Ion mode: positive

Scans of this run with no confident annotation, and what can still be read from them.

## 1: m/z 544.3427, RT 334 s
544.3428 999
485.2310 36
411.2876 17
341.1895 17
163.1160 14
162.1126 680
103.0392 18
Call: C35H46NO4+; most likely C35H45NO4 as [M+H]+. No structure assigned. (p = 0.71).
Candidates for C35H45NO4 [M+H]+, with the chance of each: C[N+](C)(C)CC(CC(=O)[O-])OC(=O)CCCCCCCCCCCc1ccc2ccc3cccc4ccc1c2c34: 0.47 | none of these: 0.53
Fragment ions: 544.3428 = C35H46NO4+ (precursor) | 162.1126 = C7H16NO3+

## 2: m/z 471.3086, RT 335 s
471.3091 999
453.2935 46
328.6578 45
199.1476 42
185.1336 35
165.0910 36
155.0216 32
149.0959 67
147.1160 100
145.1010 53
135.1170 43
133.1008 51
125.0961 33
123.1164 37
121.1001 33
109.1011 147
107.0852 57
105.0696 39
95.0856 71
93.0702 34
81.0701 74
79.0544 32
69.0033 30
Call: C27H44NaO5+; most likely C27H44O5 as [M+Na]+. No structure assigned. This scan alone may not settle the call. (p = 0.86).
Candidates for C27H44O5 [M+Na]+, with the chance of each: 2-Deoxyecdysone, CC(C(O)CCC(C)(C)O)C1CCC2(O)C3=CC(=O)C4CC(O)CCC4(C)C3CCC12C: 0.13 | none of these: 0.87
Fragment ions: 471.3091 = C27H44NaO5+ (precursor) | 199.1476 = C15H19+ | 165.0910 = C10H13O2+ | 149.0959 = C10H13O+ | 147.1160 = C11H15+ | 145.1010 = C11H13+ | 135.1170 = C10H15+ | 133.1008 = C10H13+ | 125.0961 = C8H13O+ | 123.1164 = C9H15+ | 109.1011 = C8H13+ | 107.0852 = C8H11+ | 105.0696 = C8H9+ | 95.0856 = C7H11+ | 93.0702 = C7H9+ | 81.0701 = C6H9+ | 79.0544 = C6H7+

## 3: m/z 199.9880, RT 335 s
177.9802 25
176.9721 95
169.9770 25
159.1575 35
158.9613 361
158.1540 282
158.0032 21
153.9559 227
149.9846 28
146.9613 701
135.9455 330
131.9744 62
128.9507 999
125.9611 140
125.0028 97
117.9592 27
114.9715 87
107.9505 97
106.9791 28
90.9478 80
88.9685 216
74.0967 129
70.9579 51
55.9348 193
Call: Likely inorganic or metal-containing ion. (p = 0.80)

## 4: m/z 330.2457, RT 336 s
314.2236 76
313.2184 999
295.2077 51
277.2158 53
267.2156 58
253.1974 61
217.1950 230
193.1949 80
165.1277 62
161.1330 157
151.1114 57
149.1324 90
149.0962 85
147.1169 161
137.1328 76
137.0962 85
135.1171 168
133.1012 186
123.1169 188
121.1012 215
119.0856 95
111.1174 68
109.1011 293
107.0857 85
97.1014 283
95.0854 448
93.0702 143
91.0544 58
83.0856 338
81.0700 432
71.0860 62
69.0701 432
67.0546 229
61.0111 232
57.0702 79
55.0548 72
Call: Neutral losses: NH3 to 313.2184. Ranked ion formulas (unconfirmed): C18H36NO2S+ (score 0.71, explains 100%). The first would be C18H35NO2S as [M+H]+. Assuming C18H36NO2S+: fragments: 313.2184 C18H33O2S+, 253.1974 C16H29S+, 217.1950 C16H25+, 193.1949 C14H25+, 165.1277 C11H17O+, 161.1330 C12H17+, 151.1114 C10H15O+, 149.1324 C11H17+, 149.0962 C10H13O+, 147.1169 C11H15+, 137.1328 C10H17+, 137.0962 C9H13O+, 135.1171 C10H15+, 133.1012 C10H13+, 123.1169 C9H15+, 121.1012 C9H13+, 119.0856 C9H11+, 111.1174 C8H15+, 109.1011 C8H13+, 107.0857 C8H11+, 97.1014 C7H13+, 95.0854 C7H11+, 93.0702 C7H9+, 91.0544 C7H7+, 83.0856 C6H11+, 81.0700 C6H9+, 71.0860 C5H11+, 69.0701 C5H9+, 67.0546 C5H7+, 61.0111 C2H5S+, 57.0702 C4H9+, 55.0548 C4H7+.

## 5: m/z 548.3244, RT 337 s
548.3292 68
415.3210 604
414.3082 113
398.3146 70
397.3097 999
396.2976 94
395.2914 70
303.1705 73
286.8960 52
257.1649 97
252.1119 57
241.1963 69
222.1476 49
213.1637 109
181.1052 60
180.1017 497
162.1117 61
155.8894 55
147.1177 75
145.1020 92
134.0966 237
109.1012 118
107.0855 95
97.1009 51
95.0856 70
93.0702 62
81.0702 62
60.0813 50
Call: Ion formula C27H50NO8S+; adduct and structure open.

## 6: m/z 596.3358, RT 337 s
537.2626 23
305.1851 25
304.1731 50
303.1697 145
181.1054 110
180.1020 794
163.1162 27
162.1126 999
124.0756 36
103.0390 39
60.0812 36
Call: Fragments with one fitting formula: 162.1126 C7H16NO3+. Ranked ion formulas (unconfirmed): C30H50N3O7S+ (score 0.45, explains 96%).

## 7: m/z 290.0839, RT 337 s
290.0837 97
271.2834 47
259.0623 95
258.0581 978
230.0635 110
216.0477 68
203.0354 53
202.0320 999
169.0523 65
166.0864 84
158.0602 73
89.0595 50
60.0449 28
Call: C15H16NO3S+; most likely C15H15NO3S as [M+H]+. No structure assigned. (p = 0.81).
Fragment ions: 290.0837 = C15H16NO3S+ (precursor) | 258.0581 = C14H12NO2S+ (CH4O lost) | 230.0635 = C13H12NOS+ (C2H4O2 lost) | 216.0477 = C12H10NOS+ (C3H6O2 lost) | 202.0320 = C11H8NOS+ (C4H8O2 lost) | 166.0864 = C9H12NO2+ | 158.0602 = C10H8NO+

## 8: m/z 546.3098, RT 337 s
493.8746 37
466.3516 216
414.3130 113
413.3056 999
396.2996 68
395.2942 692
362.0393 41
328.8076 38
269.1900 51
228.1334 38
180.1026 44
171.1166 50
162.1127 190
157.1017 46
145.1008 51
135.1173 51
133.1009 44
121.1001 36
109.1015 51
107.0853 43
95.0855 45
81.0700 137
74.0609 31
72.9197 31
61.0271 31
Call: Fragments with one fitting formula: 162.1127 C7H16NO3+, 145.1008 C11H13+, 135.1173 C10H15+, 109.1015 C8H13+, 81.0700 C6H9+. Ranked ion formulas (unconfirmed): C27H50NO6P2+ (score 0.23, explains 91%).

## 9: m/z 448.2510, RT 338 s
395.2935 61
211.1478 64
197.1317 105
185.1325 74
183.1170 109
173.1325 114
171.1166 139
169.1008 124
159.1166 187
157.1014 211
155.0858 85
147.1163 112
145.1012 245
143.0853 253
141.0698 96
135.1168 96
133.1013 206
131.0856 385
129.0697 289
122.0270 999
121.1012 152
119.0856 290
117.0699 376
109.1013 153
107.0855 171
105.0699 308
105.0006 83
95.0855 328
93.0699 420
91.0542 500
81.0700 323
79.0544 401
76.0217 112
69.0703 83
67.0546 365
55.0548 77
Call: Ion formula probably C25H38NO4S+. (p = 0.53).
Fragment ions: 211.1478 = C16H19+ | 197.1317 = C15H17+ | 185.1325 = C14H17+ | 183.1170 = C14H15+ | 173.1325 = C13H17+ | 171.1166 = C13H15+ | 169.1008 = C13H13+ | 159.1166 = C12H15+ | 157.1014 = C12H13+ | 155.0858 = C12H11+ | 147.1163 = C11H15+ | 145.1012 = C11H13+ | 143.0853 = C11H11+ | 141.0698 = C11H9+ | 135.1168 = C10H15+ | 133.1013 = C10H13+ | 131.0856 = C10H11+ | 129.0697 = C10H9+ | 122.0270 = C3H8NO2S+ | 121.1012 = C9H13+ | 119.0856 = C9H11+ | 117.0699 = C9H9+ | 109.1013 = C8H13+ | 107.0855 = C8H11+ | 105.0699 = C8H9+ | 105.0006 = C3H5O2S+ | 95.0855 = C7H11+ | 93.0699 = C7H9+ | 91.0542 = C7H7+ | 81.0700 = C6H9+ | 79.0544 = C6H7+ | 76.0217 = C2H6NS+ | 69.0703 = C5H9+ | 67.0546 = C5H7+ | 55.0548 = C4H7+

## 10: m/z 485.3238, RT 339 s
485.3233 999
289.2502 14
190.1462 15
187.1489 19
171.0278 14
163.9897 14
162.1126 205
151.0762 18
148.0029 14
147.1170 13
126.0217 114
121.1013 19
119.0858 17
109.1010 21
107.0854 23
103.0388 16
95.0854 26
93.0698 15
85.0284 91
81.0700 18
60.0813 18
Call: Ion formula C28H46NaO5+; adduct and structure open. Another ion of the same compound would help confirm this.

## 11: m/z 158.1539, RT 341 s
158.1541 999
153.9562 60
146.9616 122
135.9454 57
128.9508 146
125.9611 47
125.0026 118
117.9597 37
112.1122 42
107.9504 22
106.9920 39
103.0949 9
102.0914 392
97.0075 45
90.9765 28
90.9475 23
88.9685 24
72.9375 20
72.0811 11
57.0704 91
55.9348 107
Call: C9H20NO+; most likely C9H19NO as [M+H]+. No structure assigned.

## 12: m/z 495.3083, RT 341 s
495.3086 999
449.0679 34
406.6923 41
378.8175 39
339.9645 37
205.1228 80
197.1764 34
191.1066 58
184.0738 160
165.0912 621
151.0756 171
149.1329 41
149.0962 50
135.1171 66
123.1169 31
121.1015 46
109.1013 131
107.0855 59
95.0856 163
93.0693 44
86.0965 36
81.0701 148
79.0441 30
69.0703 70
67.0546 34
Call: Ion formula probably C29H44NaO5+. (p = 0.61).
Candidates for C29H44O5 [M+Na]+, with the chance of each: COc1cc(C)c(OC)c(CC=C(C)CC(=O)CC2(C)CCCC2(C)C(=O)CCC(C)(C)O)c1: 0.20 | COc1cc(C)c(OC)c(CC=C(C)CC(=O)C=C(C)CCC=C(C)CCC(O)C(C)(C)O)c1: 0.12 | COc1cc(C)c(OC)c(CC=C(C)CC(=O)C=C(C)CCCC(C)C(=O)CCC(C)(C)O)c1: 0.09 | none of these: 0.59
Fragment ions: 495.3086 = C29H44NaO5+ (precursor) | 205.1228 = C13H17O2+ | 191.1066 = C12H15O2+ | 184.0738 = C9H12O4+• | 165.0912 = C10H13O2+ | 151.0756 = C9H11O2+ | 149.1329 = C11H17+ | 149.0962 = C10H13O+ | 135.1171 = C10H15+ | 123.1169 = C9H15+ | 121.1015 = C9H13+ | 109.1013 = C8H13+ | 107.0855 = C8H11+ | 95.0856 = C7H11+ | 93.0693 = C7H9+ | 81.0701 = C6H9+ | 69.0703 = C5H9+ | 67.0546 = C5H7+

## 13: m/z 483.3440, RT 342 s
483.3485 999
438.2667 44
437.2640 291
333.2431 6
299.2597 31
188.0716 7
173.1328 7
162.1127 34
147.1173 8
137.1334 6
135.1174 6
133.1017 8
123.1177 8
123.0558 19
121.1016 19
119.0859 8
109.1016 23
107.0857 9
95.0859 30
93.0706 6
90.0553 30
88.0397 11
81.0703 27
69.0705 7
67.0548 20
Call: Fragments with one fitting formula: 162.1127 C7H16NO3+, 123.0558 C6H7N2O+, 121.1016 C9H13+, 109.1016 C8H13+, 95.0859 C7H11+, 90.0553 C3H8NO2+, 81.0703 C6H9+, 67.0548 C5H7+.

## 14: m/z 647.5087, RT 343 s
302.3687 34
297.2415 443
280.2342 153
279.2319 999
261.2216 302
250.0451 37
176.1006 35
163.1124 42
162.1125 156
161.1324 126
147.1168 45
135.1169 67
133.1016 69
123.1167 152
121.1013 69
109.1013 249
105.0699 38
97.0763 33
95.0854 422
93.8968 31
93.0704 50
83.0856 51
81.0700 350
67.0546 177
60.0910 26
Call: Ion formula probably C36H71O9+. Another ion of the same compound would help confirm this. (p = 0.80).
Fragment ions: 297.2415 = C18H33O3+ | 279.2319 = C18H31O2+ | 261.2216 = C18H29O+ | 163.1124 = C11H15O+ | 161.1324 = C12H17+ | 147.1168 = C11H15+ | 135.1169 = C10H15+ | 133.1016 = C10H13+ | 123.1167 = C9H15+ | 121.1013 = C9H13+ | 109.1013 = C8H13+ | 95.0854 = C7H11+ | 93.0704 = C7H9+ | 83.0856 = C6H11+ | 81.0700 = C6H9+ | 67.0546 = C5H7+

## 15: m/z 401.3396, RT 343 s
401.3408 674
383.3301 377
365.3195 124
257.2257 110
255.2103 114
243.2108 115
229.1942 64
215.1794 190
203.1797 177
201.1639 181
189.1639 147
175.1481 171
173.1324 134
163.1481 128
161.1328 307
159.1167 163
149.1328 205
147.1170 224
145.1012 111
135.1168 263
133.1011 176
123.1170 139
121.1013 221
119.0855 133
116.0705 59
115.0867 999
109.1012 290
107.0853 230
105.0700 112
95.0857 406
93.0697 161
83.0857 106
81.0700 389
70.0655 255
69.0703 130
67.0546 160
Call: Neutral losses: H2O to 383.3301, 2 H2O to 365.3195. Fragments with one fitting formula: 173.1324 C13H17+, 163.1481 C12H19+, 161.1328 C12H17+, 159.1167 C12H15+, 149.1328 C11H17+, 147.1170 C11H15+, 145.1012 C11H13+, 135.1168 C10H15+, 133.1011 C10H13+, 123.1170 C9H15+, 121.1013 C9H13+, 119.0855 C9H11+, 116.0705 C5H10NO2+, 115.0867 C5H11N2O+, 109.1012 C8H13+, 107.0853 C8H11+, 105.0700 C8H9+, 95.0857 C7H11+, 93.0697 C7H9+, 83.0857 C6H11+, 81.0700 C6H9+, 70.0655 C4H8N+, 69.0703 C5H9+, 67.0546 C5H7+. Possible markers: 70.0655 (proline immonium).

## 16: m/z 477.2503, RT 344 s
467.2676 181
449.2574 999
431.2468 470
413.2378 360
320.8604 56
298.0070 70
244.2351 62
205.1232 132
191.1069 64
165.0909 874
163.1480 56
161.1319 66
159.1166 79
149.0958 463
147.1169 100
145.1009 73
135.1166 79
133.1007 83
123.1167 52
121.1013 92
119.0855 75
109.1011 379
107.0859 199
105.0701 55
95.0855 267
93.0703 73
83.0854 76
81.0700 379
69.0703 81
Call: Neutral losses: CO to 449.2574, CH2O2 to 431.2468. Fragments with one fitting formula: 163.1480 C12H19+, 161.1319 C12H17+, 159.1166 C12H15+, 147.1169 C11H15+, 145.1009 C11H13+, 135.1166 C10H15+, 133.1007 C10H13+, 123.1167 C9H15+, 121.1013 C9H13+, 119.0855 C9H11+, 109.1011 C8H13+, 107.0859 C8H11+, 105.0701 C8H9+, 95.0855 C7H11+, 93.0703 C7H9+, 83.0854 C6H11+, 81.0700 C6H9+, 69.0703 C5H9+. Ranked ion formulas (unconfirmed): C25H38N2O5P+ (score 0.47, explains 89%).
